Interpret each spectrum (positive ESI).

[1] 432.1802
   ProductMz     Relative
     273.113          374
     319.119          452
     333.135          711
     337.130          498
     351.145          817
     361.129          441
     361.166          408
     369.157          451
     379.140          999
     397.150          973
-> No annotation. RT = 3.5 min

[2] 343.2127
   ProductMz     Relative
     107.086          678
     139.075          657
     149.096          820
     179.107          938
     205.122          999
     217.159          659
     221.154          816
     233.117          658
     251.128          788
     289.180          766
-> C18H31O6+; most likely C18H30O6 as [M+H]+. No structure assigned. RT = 3.9 min

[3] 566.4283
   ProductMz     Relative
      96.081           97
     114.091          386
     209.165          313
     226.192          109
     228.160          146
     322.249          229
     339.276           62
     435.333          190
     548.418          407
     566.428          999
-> Neutral losses: H2O to 548.418. Tentatively O=C1CCCCCNC(=O)CCCCCNC(=O)CCCCCNC(=O)CCCCCNC(=O)CCCCCN1 (C30H55N5O5, [M+H]+). RT = 3.5 min.
Chance of each structure for C30H55N5O5 [M+H]+: O=C1CCCCCNC(=O)CCCCCNC(=O)CCCCCNC(=O)CCCCCNC(=O)CCCCCN1: 0.58; not listed: 0.42

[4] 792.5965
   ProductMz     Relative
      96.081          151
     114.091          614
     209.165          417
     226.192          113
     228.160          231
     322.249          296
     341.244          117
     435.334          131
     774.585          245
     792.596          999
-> Neutral losses: H2O to 774.585. Small ions: 114.091 C6H12NO+, 96.081 C6H10N+. RT = 3.7 min

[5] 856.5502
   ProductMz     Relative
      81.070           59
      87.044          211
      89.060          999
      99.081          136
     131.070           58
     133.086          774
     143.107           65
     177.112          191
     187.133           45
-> Tentative composition C38H82NO19+. RT = 4.0 min.
Chance of each structure for C38H78O19 [M+NH4]+: CCC(CO)(COCCOCCOCCOCCOCCOCCOCCOCCO)COCCOCCOCCOCCOCCOCCOCCOCCO (in silico): 0.08; OCCOCCOCCOCCOCCOCCOCCOCCOCCCCOCCOCCOCCOCCOCCOCCOCCOCCOCCO: 0.04; not listed: 0.88

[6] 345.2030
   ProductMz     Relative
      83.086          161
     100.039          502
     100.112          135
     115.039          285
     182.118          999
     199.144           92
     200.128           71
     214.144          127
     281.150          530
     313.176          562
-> Neutral losses: CH4O to 313.176. [M+H]+ of C16H28N2O6, probably COC(=O)CCC(=O)NCCCCCCNC(=O)CCC(=O)OC. RT = 3.5 min.
Chance of each structure for C16H28N2O6 [M+H]+: COC(=O)CCC(=O)NCCCCCCNC(=O)CCC(=O)OC: 0.71; not listed: 0.29

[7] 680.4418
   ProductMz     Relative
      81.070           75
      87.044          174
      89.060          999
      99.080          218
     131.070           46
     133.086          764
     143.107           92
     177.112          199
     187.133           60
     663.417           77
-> [M+NH4]+ of C30H62O15; a weak lead is OCCOCCOCCOCCOCCOCCOCCCCOCCOCCOCCOCCOCCOCCOCCO or something close to it. Class: Organooxygen compounds. RT = 3.8 min.
Chance of each structure for C30H62O15 [M+NH4]+: CCOCCOCCOCCOCCOCCOCCOCCOCCOCCOCCOCCOCCOCCOCCO: 0.30; OCCOCCOCCOCCOCCOCCOCCCCOCCOCCOCCOCCOCCOCCOCCO: 0.17; not listed: 0.53

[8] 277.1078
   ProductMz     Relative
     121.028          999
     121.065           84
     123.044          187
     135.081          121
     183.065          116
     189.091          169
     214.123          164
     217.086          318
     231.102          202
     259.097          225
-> Likely calcium adduct ion: CaC12H19N3O2+. RT = 4.1 min

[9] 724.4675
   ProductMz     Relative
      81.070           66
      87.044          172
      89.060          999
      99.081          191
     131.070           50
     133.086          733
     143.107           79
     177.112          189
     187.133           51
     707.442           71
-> Tentative composition C32H70NO16+. RT = 3.9 min.
Chance of each structure for C32H66O16 [M+NH4]+: OCCOCCOCCOCCOCCOCCOCCOCCCCOCCOCCOCCOCCOCCOCCOCCO (in silico): 0.11; CCOCCOCCOCCOCCOCCOCCOCCOCCOCCOCCOCCOCCOCCOCCOCCO: 0.04; not listed: 0.85

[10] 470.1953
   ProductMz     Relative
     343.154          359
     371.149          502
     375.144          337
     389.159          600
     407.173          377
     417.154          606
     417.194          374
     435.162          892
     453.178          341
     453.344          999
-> No confident match or formula. RT = 3.8 min

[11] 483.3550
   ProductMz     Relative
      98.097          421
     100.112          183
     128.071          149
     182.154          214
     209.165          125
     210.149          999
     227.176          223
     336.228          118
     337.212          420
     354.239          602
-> C25H47N4O5+; most likely C25H46N4O5 as [M+H]+. No structure assigned. RT = 3.7 min

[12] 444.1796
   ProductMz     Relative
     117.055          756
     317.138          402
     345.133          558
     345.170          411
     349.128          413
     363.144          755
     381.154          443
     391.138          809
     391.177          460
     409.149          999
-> Small ions: 117.055 C5H9O3+. RT = 3.7 min

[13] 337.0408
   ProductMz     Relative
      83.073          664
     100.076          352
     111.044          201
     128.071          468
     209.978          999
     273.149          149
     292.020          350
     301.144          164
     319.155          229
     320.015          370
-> Neutral losses: NH3 to 320.015, CH3NO to 292.020. Small ions: 128.071 C6H10NO2+, 111.044 C6H7O2+, 100.076 C5H10NO+. Formula candidates: C8H15N2NaO9P+, score 0.51; C15H14ClN2O3S+, score 0.42. If right, neutral C8H15N2O9P, [M+Na]+. RT = 4.0 min

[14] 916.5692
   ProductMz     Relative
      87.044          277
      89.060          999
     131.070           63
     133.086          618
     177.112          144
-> [M+NH4]+ of C40H82O21, probably OCCOCCOCCOCCOCCOCCOCCOCCOCCOCCOCCOCCOCCOCCOCCOCCOCCOCCOCCOCCO. Class: Organooxygen compounds. RT = 3.7 min.
Chance of each structure for C40H82O21 [M+NH4]+: OCCOCCOCCOCCOCCOCCOCCOCCOCCOCCOCCOCCOCCOCCOCCOCCOCCOCCOCCOCCO: 0.77; not listed: 0.23

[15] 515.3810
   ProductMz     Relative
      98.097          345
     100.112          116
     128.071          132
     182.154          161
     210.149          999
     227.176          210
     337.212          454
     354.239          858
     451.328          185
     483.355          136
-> Neutral losses: CH4O to 483.355. Small ions: 128.071 C6H10NO2+, 100.112 C6H14N+, 98.097 C6H12N+. Formula candidates: C26H51N4O6+, score 0.14. RT = 3.7 min

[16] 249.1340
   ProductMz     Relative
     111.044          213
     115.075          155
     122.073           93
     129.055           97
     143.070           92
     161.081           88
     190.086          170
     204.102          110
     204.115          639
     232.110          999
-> Tentative composition C11H21O6+. This spectrum alone may not be enough to confirm it. RT = 3.6 min

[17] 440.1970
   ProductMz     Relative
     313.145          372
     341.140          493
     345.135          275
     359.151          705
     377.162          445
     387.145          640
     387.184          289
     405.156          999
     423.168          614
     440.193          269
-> Not annotated. RT = 3.6 min

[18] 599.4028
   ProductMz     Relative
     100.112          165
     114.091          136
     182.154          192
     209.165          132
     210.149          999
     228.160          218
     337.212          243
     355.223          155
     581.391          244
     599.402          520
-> Neutral losses: H2O to 581.391. [M+H]+ of C30H54N4O8; a weak lead is O=C(O)CCCCCNC(=O)CCCCCNC(=O)CCCCCNC(=O)CCCCCNC(=O)CCCCC(=O)O or something close to it. Class: Fatty Acyls. RT = 3.6 min.
Chance of each structure for C30H54N4O8 [M+H]+: O=C(O)CCCCCNC(=O)CCCCCNC(=O)CCCCCNC(=O)CCCCCNC(=O)CCCCC(=O)O: 0.13; not listed: 0.87

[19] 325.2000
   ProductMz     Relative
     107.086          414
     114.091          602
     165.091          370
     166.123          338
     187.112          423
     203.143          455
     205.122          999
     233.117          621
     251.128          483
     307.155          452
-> C18H29O5+; most likely C18H28O5 as [M+H]+. No structure assigned. RT = 4.0 min

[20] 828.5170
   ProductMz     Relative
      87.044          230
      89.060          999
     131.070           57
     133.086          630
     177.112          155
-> [M+NH4]+ of C36H74O19, probably OCCOCCOCCOCCOCCOCCOCCOCCOCCOCCOCCOCCOCCOCCOCCOCCOCCOCCO. Class: Organooxygen compounds. RT = 3.6 min.
Chance of each structure for C36H74O19 [M+NH4]+: OCCOCCOCCOCCOCCOCCOCCOCCOCCOCCOCCOCCOCCOCCOCCOCCOCCOCCO: 0.70; not listed: 0.30

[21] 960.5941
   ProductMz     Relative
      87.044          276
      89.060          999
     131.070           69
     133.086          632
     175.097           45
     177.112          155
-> [M+NH4]+ of C42H86O22, probably OCCOCCOCCOCCOCCOCCOCCOCCOCCOCCOCCOCCOCCOCCOCCOCCOCCOCCOCCOCCOCCO. RT = 3.7 min.
Chance of each structure for C42H86O22 [M+NH4]+: OCCOCCOCCOCCOCCOCCOCCOCCOCCOCCOCCOCCOCCOCCOCCOCCOCCOCCOCCOCCOCCO: 0.77; not listed: 0.23

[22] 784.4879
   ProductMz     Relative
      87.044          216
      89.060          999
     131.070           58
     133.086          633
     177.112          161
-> [M+NH4]+ of C34H70O18, probably HO-PEG17-OH, OCCOCCOCCOCCOCCOCCOCCOCCOCCOCCOCCOCCOCCOCCOCCOCCOCCO. Class: Organooxygen compounds. RT = 3.6 min.
Chance of each structure for C34H70O18 [M+NH4]+: HO-PEG17-OH, OCCOCCOCCOCCOCCOCCOCCOCCOCCOCCOCCOCCOCCOCCOCCOCCOCCO: 0.87; not listed: 0.13

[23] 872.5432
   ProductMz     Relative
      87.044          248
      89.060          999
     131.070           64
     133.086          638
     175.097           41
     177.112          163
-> [M+NH4]+ of C38H78O20, probably OCCOCCOCCOCCOCCOCCOCCOCCOCCOCCOCCOCCOCCOCCOCCOCCOCCOCCOCCO. Class: Organooxygen compounds. RT = 3.6 min.
Chance of each structure for C38H78O20 [M+NH4]+: OCCOCCOCCOCCOCCOCCOCCOCCOCCOCCOCCOCCOCCOCCOCCOCCOCCOCCOCCO: 0.73; not listed: 0.27

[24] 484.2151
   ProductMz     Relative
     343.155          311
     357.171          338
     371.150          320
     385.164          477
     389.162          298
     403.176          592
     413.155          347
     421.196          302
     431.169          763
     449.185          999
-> Ion formula C23H34NO10+; adduct and structure open. RT = 3.9 min

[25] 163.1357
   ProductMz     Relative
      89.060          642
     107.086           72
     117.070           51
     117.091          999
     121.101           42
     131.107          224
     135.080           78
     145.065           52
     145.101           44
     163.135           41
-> Small ions: 107.086 C8H11+. RT = 3.6 min

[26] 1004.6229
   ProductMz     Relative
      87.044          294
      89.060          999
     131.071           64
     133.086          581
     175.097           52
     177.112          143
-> [M+NH4]+ of C44H90O23, probably OCCOCCOCCOCCOCCOCCOCCOCCOCCOCCOCCOCCOCCOCCOCCOCCOCCOCCOCCOCCOCCOCCO. Class: Organooxygen compounds. RT = 3.7 min.
Chance of each structure for C44H90O23 [M+NH4]+: OCCOCCOCCOCCOCCOCCOCCOCCOCCOCCOCCOCCOCCOCCOCCOCCOCCOCCOCCOCCOCCOCCO: 0.75; not listed: 0.25

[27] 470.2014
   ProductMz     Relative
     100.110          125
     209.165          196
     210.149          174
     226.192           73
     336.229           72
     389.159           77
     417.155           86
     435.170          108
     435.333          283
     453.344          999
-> C22H32NO10+; most likely C22H28O10 as [M+NH4]+. No structure assigned. Some main peaks are unassigned, so the spectrum may be mixed. RT = 3.5 min

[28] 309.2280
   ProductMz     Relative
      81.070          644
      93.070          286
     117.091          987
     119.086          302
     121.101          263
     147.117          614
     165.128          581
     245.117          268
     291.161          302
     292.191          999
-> C15H33O6+; most likely C15H32O6 as [M+H]+. No structure assigned. Class: Organooxygen compounds. RT = 3.9 min

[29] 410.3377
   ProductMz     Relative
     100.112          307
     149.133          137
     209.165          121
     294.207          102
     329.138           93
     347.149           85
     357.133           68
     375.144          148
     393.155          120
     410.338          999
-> Small ions: 149.133 C11H17+, 100.112 C6H14N+. RT = 3.8 min

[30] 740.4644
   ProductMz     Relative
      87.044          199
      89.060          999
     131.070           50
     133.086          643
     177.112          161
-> [M+NH4]+ of C32H66O17, probably HO-PEG16-OH, OCCOCCOCCOCCOCCOCCOCCOCCOCCOCCOCCOCCOCCOCCOCCOCCO. Class: Organooxygen compounds. RT = 3.5 min.
Chance of each structure for C32H66O17 [M+NH4]+: HO-PEG16-OH, OCCOCCOCCOCCOCCOCCOCCOCCOCCOCCOCCOCCOCCOCCOCCOCCO: 0.84; not listed: 0.16

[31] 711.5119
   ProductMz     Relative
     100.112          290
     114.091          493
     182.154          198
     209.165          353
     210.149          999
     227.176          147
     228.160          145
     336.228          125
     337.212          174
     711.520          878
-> Small ions: 114.091 C6H12NO+, 100.112 C6H14N+. RT = 3.5 min

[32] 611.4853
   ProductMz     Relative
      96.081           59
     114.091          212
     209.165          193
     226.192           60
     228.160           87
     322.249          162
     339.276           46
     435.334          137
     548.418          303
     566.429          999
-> Neutral losses: C2H7N to 566.429. Small ions: 114.091 C6H12NO+, 96.081 C6H10N+. RT = 3.4 min

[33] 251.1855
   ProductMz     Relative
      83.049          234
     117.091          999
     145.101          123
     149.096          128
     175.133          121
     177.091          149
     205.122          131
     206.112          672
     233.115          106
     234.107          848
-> C12H27O5+; most likely C12H26O5 as [M+H]+. No structure assigned. Some main peaks are unassigned, so the spectrum may be mixed. RT = 3.5 min

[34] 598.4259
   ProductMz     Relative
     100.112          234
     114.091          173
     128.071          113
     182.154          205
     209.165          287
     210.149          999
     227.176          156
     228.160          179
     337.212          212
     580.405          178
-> Small ions: 128.071 C6H10NO2+, 114.091 C6H12NO+, 100.112 C6H14N+. RT = 3.4 min

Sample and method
Source given for the study: environmental samples
MS platform: Q Exactive
Study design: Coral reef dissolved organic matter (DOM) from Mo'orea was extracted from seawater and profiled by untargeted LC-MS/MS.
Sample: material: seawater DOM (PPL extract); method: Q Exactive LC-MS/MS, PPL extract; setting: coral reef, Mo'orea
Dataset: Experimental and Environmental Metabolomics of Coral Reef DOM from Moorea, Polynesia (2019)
